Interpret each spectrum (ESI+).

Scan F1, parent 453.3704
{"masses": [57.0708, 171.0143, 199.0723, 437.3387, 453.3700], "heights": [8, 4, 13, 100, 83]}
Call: Candidate ion formulas, none certain: C26H49N2O4+, score 0.71. If right, neutral C26H48N2O4, [M+H]+. If C26H49N2O4+: assigned ions: 437.3387 C25H45N2O4+, 199.0723 C8H11N2O4+, 57.0708 C4H9+. RT 19.6 min.

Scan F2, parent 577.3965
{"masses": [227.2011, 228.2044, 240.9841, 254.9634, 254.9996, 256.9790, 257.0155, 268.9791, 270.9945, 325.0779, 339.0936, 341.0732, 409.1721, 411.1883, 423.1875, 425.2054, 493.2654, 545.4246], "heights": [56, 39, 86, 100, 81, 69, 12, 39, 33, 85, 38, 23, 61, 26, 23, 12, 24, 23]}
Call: Not annotated. RT 19.6 min.

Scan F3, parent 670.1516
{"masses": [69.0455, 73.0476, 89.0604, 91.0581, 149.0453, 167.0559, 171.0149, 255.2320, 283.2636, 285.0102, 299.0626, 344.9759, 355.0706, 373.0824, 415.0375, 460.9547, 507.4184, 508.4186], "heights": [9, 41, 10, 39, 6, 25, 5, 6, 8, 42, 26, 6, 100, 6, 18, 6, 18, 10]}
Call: Small ions: 149.0453 C5H9O5+, 89.0604 C4H9O2+, 69.0455 C3H5N2+. RT 19.7 min.

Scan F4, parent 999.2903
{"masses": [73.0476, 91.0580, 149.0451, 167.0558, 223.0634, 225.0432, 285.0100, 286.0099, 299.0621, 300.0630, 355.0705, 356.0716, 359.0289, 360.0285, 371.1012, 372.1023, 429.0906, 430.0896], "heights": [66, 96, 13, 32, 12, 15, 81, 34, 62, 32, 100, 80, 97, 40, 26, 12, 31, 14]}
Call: Likely siloxane background ion. Confidence 0.95. RT 19.5 min.

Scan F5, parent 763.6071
{"masses": [69.0455, 89.0604, 133.0863, 173.1327, 227.2010, 393.2982], "heights": [4, 14, 5, 8, 26, 100], "assignment": ["", "", "", "C13H17+", "C14H27O2+", "C22H42NaO4+"]}
Call: Likely Di(2-ethylhexyl) adipate, CCCCC(CC)COC(=O)CCCCC(=O)OCC(CC)CCCC (C22H42O4, [2M+Na]+). This ion alone may not settle the call. Confidence 0.86. RT 19.6 min.

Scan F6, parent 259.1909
{"masses": [55.0551, 57.0708, 71.0864, 83.0499, 101.0603, 111.0446, 129.0550, 147.0655], "heights": [9, 21, 27, 8, 66, 75, 100, 53], "assignment": ["C4H7+", "C4H9+", "C5H11+", "C5H7O+", "C5H9O2+", "C6H7O2+", "C6H9O3+", "C6H11O4+"]}
Call: Likely Mono(2-ethylhexyl) adipate, CCCCC(CC)COC(=O)CCCCC(=O)O or a close isomer (C14H26O4, [M+H]+). Confidence 0.83. RT 19.6 min.
Possible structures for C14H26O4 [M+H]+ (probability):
- Mono(2-ethylhexyl) adipate, CCCCC(CC)COC(=O)CCCCC(=O)O 23%
- Diisobutyl adipate, CC(C)COC(=O)CCCCC(=O)OCC(C)C 4%
- other 73%

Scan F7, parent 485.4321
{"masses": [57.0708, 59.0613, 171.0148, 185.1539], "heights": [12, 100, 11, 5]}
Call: Small ions: 59.0613 C2H7N2+. Candidate ion formulas, none certain: C28H57N2O4+, score 0.50. RT 19.5 min.

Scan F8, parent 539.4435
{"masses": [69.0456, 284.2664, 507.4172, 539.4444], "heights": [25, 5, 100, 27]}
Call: Mass differences fit CH4O to 507.4172. Small ions: 69.0456 C3H5N2+. Candidate ion formulas, none certain: C31H59N2O5+, score 0.49. RT 19.6 min.

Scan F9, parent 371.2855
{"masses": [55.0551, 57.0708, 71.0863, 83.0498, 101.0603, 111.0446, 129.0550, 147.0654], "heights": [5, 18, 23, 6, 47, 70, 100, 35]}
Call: Small ions: 129.0550 C6H9O3+, 111.0446 C6H7O2+, 101.0603 C5H9O2+, 83.0498 C5H7O+, 71.0863 C5H11+, 57.0708 C4H9+. RT 19.7 min.

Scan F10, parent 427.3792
{"masses": [55.0551, 57.0708, 71.0863, 83.0499, 85.1018, 101.0603, 111.0446, 129.0550, 147.0655, 203.1282, 297.2428], "heights": [12, 19, 20, 12, 5, 76, 100, 99, 38, 4, 12], "assignment": ["C4H7+", "C4H9+", "C5H11+", "C5H7O+", "C6H13+", "C5H9O2+", "C6H7O2+", "C6H9O3+", "C6H11O4+", "C10H19O4+", "C18H33O3+"]}
Call: C26H51O4+; most likely C26H50O4 as [M+H]+. No structure assigned. Class: Fatty Acyls. Confidence 0.97. RT 19.6 min.
Possible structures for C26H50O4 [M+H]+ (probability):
- bis(8-methylnonyl) hexanedioate, CC(C)CCCCCCCOC(=O)CCCCC(=O)OCCCCCCCC(C)C 7%
- didecyl hexanedioate, CCCCCCCCCCOC(=O)CCCCC(=O)OCCCCCCCCCC 3%
- other 90%

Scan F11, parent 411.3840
{"masses": [57.0707, 67.0550, 71.0500, 71.0863, 81.0707, 85.0655, 85.1019, 95.0497, 95.0861, 99.0446, 109.1018, 113.0602, 131.0706, 379.3140], "heights": [23, 95, 8, 16, 8, 54, 13, 25, 13, 13, 13, 100, 31, 37], "assignment": ["C4H9+", "C5H7+", "C4H7O+", "C5H11+", "C6H9+", "C5H9O+", "C6H13+", "C6H7O+", "C7H11+", "C5H7O2+", "C8H13+", "C6H9O2+", "C6H11O3+", ""]}
Call: C26H51O3+; most likely C26H50O3 as [M+H]+. No structure assigned. Confidence 0.80. RT 19.7 min.
Possible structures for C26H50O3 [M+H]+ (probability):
- icosyl 5-hydroxy-2-methylpent-2-enoate, CCCCCCCCCCCCCCCCCCCCOC(=O)C(C)=CCCO 21%
- 2-octyldodecyl 6-oxohexanoate, CCCCCCCCCCC(CCCCCCCC)COC(=O)CCCCC=O 5%
- other 74%

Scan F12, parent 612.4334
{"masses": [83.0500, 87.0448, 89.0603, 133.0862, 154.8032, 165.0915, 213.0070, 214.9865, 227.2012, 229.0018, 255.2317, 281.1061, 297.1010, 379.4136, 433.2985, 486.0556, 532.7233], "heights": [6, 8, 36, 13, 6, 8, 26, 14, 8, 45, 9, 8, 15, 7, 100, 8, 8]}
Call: Small ions: 133.0862 C6H13O3+, 89.0603 C4H9O2+, 87.0448 C4H7O2+, 83.0500 C5H7O+. RT 19.6 min.

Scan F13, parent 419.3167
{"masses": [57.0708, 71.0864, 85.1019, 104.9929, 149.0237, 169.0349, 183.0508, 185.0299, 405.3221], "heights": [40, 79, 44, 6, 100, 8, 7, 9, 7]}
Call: Candidate ion formulas, none certain: C26H43O4+, score 0.88. If right, neutral C26H42O4, [M+H]+. If C26H43O4+: fragment formulas: 149.0237 C8H5O3+, 85.1019 C6H13+, 71.0864 C5H11+, 57.0708 C4H9+. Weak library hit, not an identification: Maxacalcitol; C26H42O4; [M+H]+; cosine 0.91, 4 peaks. RT 19.6 min.

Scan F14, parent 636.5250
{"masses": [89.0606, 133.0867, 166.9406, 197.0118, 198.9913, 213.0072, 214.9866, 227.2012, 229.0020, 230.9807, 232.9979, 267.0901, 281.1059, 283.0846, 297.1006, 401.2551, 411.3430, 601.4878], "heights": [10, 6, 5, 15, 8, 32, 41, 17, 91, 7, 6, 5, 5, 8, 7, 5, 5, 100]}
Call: Mass differences fit H2O + NH3 to 601.4878. Small ions: 133.0867 C6H13O3+, 89.0606 C4H9O2+. RT 19.6 min.

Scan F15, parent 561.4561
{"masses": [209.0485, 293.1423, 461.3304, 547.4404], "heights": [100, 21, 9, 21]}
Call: Candidate ion formulas, none certain: C32H65O5S+, score 0.20. RT 19.5 min.

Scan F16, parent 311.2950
{"masses": [55.0551, 57.0708, 69.0707, 71.0863, 81.0705, 83.0862, 85.1019, 95.0861, 97.1017, 109.1018, 111.1173, 135.0443, 161.0963, 174.8327, 209.1177, 237.1125, 239.0951, 311.2950], "heights": [2, 13, 5, 6, 1, 2, 2, 4, 2, 2, 1, 5, 5, 1, 11, 8, 4, 100], "assignment": ["C4H7+", "C4H9+", "C5H9+", "C5H11+", "C6H9+", "C6H11+", "C6H13+", "C7H11+", "C7H13+", "C8H13+", "C8H15+", "", "", "", "", "", "", "C20H39O2+ precursor"]}
Call: C20H39O2+; most likely C20H38O2 as [M+H]+. No structure assigned. Confidence 0.87. RT 19.5 min.
Possible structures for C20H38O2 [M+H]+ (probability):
- oleyl acetate, CCCCCCCCC=CCCCCCCCCOC(C)=O 14%
- other 86%

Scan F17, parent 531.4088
{"masses": [57.0708, 69.0708, 71.0863, 73.0292, 85.1019, 97.1018, 105.0011, 111.1175, 123.0115, 169.0354, 209.0483, 210.0481, 211.0450, 227.0233, 237.1337, 345.2107, 517.4478, 531.4075], "heights": [22, 5, 20, 16, 15, 8, 100, 6, 5, 6, 10, 9, 23, 5, 8, 7, 9, 8], "assignment": ["C4H9+", "C5H9+", "C5H11+", "C3H5O2+", "C6H13+", "C7H13+", "C3H5O2S+", "C8H15+", "C3H7O3S+", "", "C7H13O5S+", "", "", "", "", "C18H33O4S+", "", "C30H59O5S+ precursor"]}
Call: Likely CCCCCCCCCCCCOC(=O)CCSCCC(=O)OCCCCCCC(O)CCCCC or a close isomer (C30H58O5S, [M+H]+). Confidence 0.83. RT 19.6 min.
Possible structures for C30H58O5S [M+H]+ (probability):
- Didodecyl 3,3'-sulphinylbispropionate, CCCCCCCCCCCCOC(=O)CC[S+]([O-])CCC(=O)OCCCCCCCCCCCC 30%
- CCCCCCCCCCCCOC(=O)CCSCCC(=O)OCCCCCCC(O)CCCCC 5%
- CCCCCCCCCCCCOC(=O)CCSCC(O)C(=O)OCCCCCCCCCCCC 4%
- CC(C)CCCCCCCCCOC(=O)CC[S+]([O-])CCC(=O)OCCCCCCCCCC(C)C (in silico) 3%
- CCCCCCCCCCCCOC(=O)CCSCCC(=O)OCCCCCCCCCCCCO (in silico) 3%
- other 55%

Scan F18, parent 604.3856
{"masses": [87.0447, 89.0603, 121.0653, 133.0863, 163.0757, 177.1278, 207.1020, 219.1384, 263.1646], "heights": [40, 4, 18, 4, 13, 100, 66, 7, 72], "assignment": ["C4H7O2+", "", "C8H9O+", "", "C10H11O2+", "C12H17O+ (*Cc1cc(C)c(O)c(C(C)(C)C)c1)", "C12H15O3+", "C14H19O2+ (*C(=O)CCc1cc(C)c(O)c(C(C)(C)C)c1)", "C16H23O3+ (*CCOC(=O)CCc1cc(C)c(O)c(C(C)(C)C)c1)"]}
Call: Likely Cc1cc(CCC(=O)OCCOCCOCCOC(=O)CCc2cc(C)c(O)c(C(C)(C)C)c2)cc(C(C)(C)C)c1O (C34H50O8, [M+NH4]+). Class: Benzene and substituted derivatives. Confidence 0.72. RT 19.6 min.
Possible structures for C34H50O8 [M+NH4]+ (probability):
- Cc1cc(CCC(=O)OCCOCCOCCOC(=O)CCc2cc(C)c(O)c(C(C)(C)C)c2)cc(C(C)(C)C)c1O 72%
- other 28%

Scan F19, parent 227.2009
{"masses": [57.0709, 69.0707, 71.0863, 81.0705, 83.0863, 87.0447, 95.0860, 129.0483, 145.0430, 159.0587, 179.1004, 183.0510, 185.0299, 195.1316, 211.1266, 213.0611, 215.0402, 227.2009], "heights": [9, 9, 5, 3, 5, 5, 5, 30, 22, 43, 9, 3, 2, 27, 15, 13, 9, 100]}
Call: Ion formula probably C14H27O2+. This spectrum alone may not be enough to confirm it. RT 19.7 min.

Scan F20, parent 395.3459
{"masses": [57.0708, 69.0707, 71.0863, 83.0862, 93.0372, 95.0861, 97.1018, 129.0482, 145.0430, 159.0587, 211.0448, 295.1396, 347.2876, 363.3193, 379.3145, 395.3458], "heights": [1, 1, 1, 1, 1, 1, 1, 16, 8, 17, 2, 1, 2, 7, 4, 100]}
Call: Small ions: 97.1018 C7H13+, 95.0861 C7H11+, 83.0862 C6H11+, 71.0863 C5H11+, 69.0707 C5H9+, 57.0708 C4H9+. RT 19.7 min.

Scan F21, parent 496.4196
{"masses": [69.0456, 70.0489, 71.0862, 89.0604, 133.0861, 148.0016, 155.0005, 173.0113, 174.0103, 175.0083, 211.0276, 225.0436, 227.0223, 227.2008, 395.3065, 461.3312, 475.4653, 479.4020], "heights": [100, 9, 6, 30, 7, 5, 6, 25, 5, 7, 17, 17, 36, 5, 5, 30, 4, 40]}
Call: Small ions: 89.0604 C4H9O2+, 71.0862 C5H11+, 69.0456 C3H5N2+. RT 19.5 min.

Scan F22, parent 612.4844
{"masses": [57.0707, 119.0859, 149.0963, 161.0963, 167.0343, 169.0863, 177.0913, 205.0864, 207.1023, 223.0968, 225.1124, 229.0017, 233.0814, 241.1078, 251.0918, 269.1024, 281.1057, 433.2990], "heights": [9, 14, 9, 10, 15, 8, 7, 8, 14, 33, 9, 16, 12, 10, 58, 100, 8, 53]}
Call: Small ions: 119.0859 C9H11+, 57.0707 C4H9+. RT 19.7 min.

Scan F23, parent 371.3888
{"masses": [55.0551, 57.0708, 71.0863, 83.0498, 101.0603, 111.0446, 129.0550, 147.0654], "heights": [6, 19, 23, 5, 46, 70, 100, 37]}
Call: Small ions: 129.0550 C6H9O3+, 111.0446 C6H7O2+, 101.0603 C5H9O2+, 71.0863 C5H11+, 57.0708 C4H9+, 55.0551 C4H7+. RT 19.5 min.

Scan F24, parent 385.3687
{"masses": [57.0708, 69.0707, 71.0864, 81.0706, 83.0864, 85.1020, 87.0812, 95.0862, 97.1019, 109.1016, 115.0758, 311.2949], "heights": [15, 6, 11, 4, 5, 7, 10, 8, 5, 4, 4, 100], "assignment": ["C4H9+", "C5H9+", "C5H11+", "C6H9+", "C6H11+", "C6H13+", "C5H11O+", "C7H11+", "C7H13+", "C8H13+", "C6H11O2+", "C20H39O2+ (C4H10O lost)"]}
Call: Likely 2-butoxyethyl octadecanoate, CCCCCCCCCCCCCCCCCC(=O)OCCOCCCC or a close isomer (C24H48O3, [M+H]+). Confidence 0.71. RT 19.5 min.
Possible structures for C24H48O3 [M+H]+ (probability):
- 2-butoxyethyl octadecanoate, CCCCCCCCCCCCCCCCCC(=O)OCCOCCCC 71%
- other 29%

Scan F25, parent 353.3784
{"masses": [55.0551, 57.0708, 69.0707, 71.0863, 83.0862, 85.1018, 97.1017, 111.1173, 125.1330], "heights": [32, 76, 79, 48, 100, 37, 83, 42, 14], "assignment": ["C4H7+", "C4H9+", "C5H9+", "C5H11+", "C6H11+", "C6H13+", "C7H13+", "C8H15+", "C9H17+"]}
Call: Tentatively the lipid FOH 24:1 (C24H48O, [M+H]+). Confidence 0.56. RT 19.5 min.

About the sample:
Mass spectrometer: Q Exactive
Study design: Soil bacterial isolates from a citizen-science antibiotic discovery project were grown and extracted for LC-MS/MS. The dataset was used to mine non-ribosomal peptides by matching spectra to genomes. Runs are one per strain plus blanks or controls, with no treatment groups.
Run type: blank
Project: Tiny Earth JGI strains Batch 1
